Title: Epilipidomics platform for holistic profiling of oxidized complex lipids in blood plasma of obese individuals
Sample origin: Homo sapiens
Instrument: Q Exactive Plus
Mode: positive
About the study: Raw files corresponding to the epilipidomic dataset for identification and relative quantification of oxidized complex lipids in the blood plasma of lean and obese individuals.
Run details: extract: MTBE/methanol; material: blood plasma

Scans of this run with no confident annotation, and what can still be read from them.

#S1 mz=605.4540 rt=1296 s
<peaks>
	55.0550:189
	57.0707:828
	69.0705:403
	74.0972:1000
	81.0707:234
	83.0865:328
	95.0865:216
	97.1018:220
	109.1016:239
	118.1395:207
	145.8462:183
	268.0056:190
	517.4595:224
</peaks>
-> Best ion formula, uncertain: C33H66O7P+. This ion alone may not settle the call. Estimated probability 0.52.
Annotated peaks: 55.0550 = C4H7+; 57.0707 = C4H9+; 69.0705 = C5H9+; 81.0707 = C6H9+; 83.0865 = C6H11+; 95.0865 = C7H11+; 97.1018 = C7H13+; 109.1016 = C8H13+

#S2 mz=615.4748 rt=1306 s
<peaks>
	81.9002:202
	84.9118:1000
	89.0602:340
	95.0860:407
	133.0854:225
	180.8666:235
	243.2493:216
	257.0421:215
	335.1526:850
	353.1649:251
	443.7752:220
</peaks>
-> Fragments with one fitting formula: 95.0860 C7H11+, 89.0602 C4H9O2+. Possible markers: 89.0602 (polyethylene glycol unit). No confident formula. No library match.

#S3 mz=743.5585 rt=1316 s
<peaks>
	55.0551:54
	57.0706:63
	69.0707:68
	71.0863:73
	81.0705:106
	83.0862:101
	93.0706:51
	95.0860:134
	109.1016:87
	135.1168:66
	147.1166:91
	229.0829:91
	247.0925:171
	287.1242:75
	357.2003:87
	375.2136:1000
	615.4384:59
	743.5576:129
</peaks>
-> Fragments with one fitting formula: 109.1016 C8H13+, 95.0860 C7H11+, 93.0706 C7H9+, 83.0862 C6H11+, 81.0705 C6H9+, 71.0863 C5H11+. No confident formula. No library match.
